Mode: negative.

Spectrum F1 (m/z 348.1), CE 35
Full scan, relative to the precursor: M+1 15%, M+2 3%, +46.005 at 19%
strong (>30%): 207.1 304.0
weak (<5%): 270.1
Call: Likely Ampicillin, CC1(C)SC2C(NC(=O)C(N)c3ccccc3)C(=O)N2C1C(=O)O or a close isomer (C16H19N3O4S, [M-H]-). This scan alone may not settle the call. Confidence 0.75. Observed at 4.8 min.
Structure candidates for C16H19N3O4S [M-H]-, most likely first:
  Ampicillin, CC1(C)SC2C(NC(=O)C(N)c3ccccc3)C(=O)N2C1C(=O)O: 16%
  none of these: 84%

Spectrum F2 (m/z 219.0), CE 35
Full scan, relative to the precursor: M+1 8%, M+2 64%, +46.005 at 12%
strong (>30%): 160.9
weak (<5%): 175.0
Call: Composition C8H5Cl2O3-; not identified further. This scan alone may not settle the call. Observed at 4.9 min.

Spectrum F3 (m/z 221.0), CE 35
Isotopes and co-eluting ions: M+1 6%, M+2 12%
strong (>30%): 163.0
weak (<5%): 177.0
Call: Composition C8H5Cl2O3-; not identified further. The selected precursor is its M+2 isotope peak. Observed at 4.9 min.

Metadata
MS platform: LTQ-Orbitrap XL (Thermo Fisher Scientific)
Run details: blank or medium control
Data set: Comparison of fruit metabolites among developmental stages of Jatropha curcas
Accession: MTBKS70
